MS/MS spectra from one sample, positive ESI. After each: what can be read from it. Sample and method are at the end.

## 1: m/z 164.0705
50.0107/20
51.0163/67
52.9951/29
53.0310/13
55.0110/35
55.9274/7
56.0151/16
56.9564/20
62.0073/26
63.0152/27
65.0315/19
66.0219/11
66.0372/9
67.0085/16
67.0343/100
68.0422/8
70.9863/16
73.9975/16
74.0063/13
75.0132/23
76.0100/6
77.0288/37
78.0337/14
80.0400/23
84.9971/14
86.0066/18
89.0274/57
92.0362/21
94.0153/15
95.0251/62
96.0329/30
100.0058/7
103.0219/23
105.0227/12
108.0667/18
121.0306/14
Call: Ion formula probably C9H10NO2+. This scan alone may not settle the call. Some main peaks are unassigned, so the spectrum may be mixed. RT 1.1 min.

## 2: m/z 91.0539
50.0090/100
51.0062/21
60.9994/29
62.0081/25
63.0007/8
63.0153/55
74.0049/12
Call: Ion formula probably C7H7+. This scan alone may not settle the call. Some main peaks are unassigned, so the spectrum may be mixed. RT 1.1 min.

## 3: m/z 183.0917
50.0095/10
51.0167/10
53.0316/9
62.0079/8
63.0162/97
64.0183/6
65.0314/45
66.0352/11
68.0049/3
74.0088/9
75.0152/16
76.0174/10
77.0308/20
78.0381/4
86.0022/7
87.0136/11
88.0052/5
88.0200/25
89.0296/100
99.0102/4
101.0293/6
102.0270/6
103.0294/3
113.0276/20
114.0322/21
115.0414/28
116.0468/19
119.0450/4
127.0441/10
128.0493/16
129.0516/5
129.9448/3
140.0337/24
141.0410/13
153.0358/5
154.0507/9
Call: Ion formula probably C12H11N2+. This scan alone may not settle the call. Some main peaks are unassigned, so the spectrum may be mixed. RT 1.1 min.

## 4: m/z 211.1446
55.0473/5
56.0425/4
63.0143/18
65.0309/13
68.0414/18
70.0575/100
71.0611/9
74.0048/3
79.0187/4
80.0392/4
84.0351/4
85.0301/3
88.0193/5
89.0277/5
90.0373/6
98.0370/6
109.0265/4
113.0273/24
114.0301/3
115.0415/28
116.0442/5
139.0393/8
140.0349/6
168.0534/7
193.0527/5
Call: Ion formula probably C11H19N2O2+. This scan alone may not settle the call. Some main peaks are unassigned, so the spectrum may be mixed. RT 1.1 min.

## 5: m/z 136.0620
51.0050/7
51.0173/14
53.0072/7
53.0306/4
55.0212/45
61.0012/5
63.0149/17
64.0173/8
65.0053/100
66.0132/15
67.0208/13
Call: Ion formula probably C5H6N5+. This scan alone may not settle the call. Some main peaks are unassigned, so the spectrum may be mixed. RT 1.1 min.

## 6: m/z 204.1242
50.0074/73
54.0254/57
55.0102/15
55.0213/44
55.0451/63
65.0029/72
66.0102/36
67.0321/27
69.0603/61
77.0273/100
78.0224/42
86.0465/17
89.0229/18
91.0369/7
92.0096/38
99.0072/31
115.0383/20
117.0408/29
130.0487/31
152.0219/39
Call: Ion formula probably C10H14N5+. This scan alone may not settle the call. Some main peaks are unassigned, so the spectrum may be mixed. RT 1.1 min.

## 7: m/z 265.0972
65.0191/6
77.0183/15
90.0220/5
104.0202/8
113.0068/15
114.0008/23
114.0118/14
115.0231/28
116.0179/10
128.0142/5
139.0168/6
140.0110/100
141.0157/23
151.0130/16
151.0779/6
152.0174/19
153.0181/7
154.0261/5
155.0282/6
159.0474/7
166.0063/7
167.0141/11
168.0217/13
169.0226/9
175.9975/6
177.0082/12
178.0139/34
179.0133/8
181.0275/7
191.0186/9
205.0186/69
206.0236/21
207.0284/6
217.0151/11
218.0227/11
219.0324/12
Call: Ion formula probably C16H13N2O2+. This scan alone may not settle the call. Some main peaks are unassigned, so the spectrum may be mixed. RT 1.3 min.

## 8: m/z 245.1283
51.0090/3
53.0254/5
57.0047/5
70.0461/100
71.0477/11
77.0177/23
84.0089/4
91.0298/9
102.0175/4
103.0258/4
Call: Ion formula probably C14H17N2O2+. This scan alone may not settle the call. Some main peaks are unassigned, so the spectrum may be mixed. RT 1.3 min.

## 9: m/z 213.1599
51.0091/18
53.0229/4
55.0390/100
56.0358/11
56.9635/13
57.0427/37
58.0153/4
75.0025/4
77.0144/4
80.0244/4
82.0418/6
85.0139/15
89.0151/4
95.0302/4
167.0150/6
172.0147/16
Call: Ion formula probably C11H21N2O2+. This scan alone may not settle the call. Some main peaks are unassigned, so the spectrum may be mixed. RT 1.3 min.

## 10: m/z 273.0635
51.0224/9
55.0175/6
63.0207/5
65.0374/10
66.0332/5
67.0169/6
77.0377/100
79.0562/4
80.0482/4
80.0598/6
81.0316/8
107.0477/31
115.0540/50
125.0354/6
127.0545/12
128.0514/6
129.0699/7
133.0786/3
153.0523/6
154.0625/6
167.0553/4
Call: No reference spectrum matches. Formula: undetermined. Small ions: 127.0545 C10H7+, 115.0540 C9H7+, 55.0175 C3H3O+. RT 1.3 min.

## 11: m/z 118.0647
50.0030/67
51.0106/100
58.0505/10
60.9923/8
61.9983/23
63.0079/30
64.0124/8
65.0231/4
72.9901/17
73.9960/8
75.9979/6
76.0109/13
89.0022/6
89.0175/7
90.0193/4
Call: Ion formula C8H8N+; adduct and structure open. This scan alone may not settle the call. RT 1.3 min.
Peaks:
50.0030 = C3N+ (C5H8 lost)

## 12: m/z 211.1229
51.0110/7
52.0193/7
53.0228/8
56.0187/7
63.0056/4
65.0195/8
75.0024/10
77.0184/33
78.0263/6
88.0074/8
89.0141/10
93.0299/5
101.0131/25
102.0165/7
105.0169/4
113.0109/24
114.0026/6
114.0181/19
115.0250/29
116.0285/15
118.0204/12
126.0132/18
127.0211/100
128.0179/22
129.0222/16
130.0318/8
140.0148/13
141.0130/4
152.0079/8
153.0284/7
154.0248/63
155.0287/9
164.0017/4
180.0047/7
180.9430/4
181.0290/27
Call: Ion formula probably C14H15N2+. This scan alone may not settle the call. Some main peaks are unassigned, so the spectrum may be mixed. RT 1.3 min.

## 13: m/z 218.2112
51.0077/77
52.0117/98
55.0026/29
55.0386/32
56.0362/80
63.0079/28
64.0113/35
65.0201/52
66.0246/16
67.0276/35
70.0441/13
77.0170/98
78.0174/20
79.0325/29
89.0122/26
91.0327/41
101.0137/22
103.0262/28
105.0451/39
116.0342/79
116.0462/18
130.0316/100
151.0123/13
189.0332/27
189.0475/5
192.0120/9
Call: Ion formula probably C12H28NO2+. This scan alone may not settle the call. Some main peaks are unassigned, so the spectrum may be mixed. RT 1.3 min.

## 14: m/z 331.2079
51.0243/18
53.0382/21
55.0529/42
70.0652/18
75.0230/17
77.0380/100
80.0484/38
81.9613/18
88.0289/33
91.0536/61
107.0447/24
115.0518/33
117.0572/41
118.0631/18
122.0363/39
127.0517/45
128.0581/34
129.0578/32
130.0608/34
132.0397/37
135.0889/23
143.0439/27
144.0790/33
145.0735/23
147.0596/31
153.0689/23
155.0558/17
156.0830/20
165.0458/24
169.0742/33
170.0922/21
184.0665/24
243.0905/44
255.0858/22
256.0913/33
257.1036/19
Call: Ion formula probably C13H27N6O4+. The call may need more than this one scan. RT 1.4 min.
Peaks:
51.0243 = C4H3+
53.0382 = C4H5+
55.0529 = C4H7+
70.0652 = C4H8N+
77.0380 = C6H5+
80.0484 = C5H6N+
91.0536 = C7H7+
107.0447 = C2H7N2O3+
130.0608 = C4H8N3O2+
132.0397 = C3H6N3O3+
143.0439 = C5H7N2O3+
144.0790 = C10H10N+
155.0558 = C5H7N4O2+
169.0742 = C11H9N2+
170.0922 = C7H12N3O2+

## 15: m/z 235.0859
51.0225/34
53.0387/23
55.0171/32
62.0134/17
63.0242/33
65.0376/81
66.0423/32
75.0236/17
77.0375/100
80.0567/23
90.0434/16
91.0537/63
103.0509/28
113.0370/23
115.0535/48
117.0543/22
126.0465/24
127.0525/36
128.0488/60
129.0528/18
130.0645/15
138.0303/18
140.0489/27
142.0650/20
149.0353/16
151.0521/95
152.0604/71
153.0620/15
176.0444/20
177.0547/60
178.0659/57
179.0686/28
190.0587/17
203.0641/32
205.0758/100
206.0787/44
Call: Likely formula C15H10N2O ([M+H]+, ion C15H11N2O+). This scan alone may not settle the call. RT 1.4 min.
Peaks:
51.0225 = C4H3+
53.0387 = C4H5+
55.0171 = C3H3O+
63.0242 = C5H3+
65.0376 = C5H5+
77.0375 = C6H5+
91.0537 = C7H7+
113.0370 = C9H5+
115.0535 = C9H7+
127.0525 = C10H7+
128.0488 = C9H6N+
130.0645 = C9H8N+
140.0489 = C10H6N+ (C5H5NO lost)
142.0650 = C10H8N+ (C5H3NO lost)
151.0521 = C12H7+ (C3H4N2O lost)
178.0659 = C13H8N+ (C2H3NO lost)
205.0758 = C14H9N2+ (CH2O lost)

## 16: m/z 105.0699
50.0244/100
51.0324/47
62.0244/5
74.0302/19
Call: Ion formula probably C8H9+. Some main peaks are unassigned, so the spectrum may be mixed. RT 1.4 min.

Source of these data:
Organism or sample type: Antarctic bacteria
Acquired on: Agilent QTOF
Medium: M2
Study: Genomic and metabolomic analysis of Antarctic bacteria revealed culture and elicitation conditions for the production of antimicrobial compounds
Tags: Metabolome, Antarctic, Bacteria
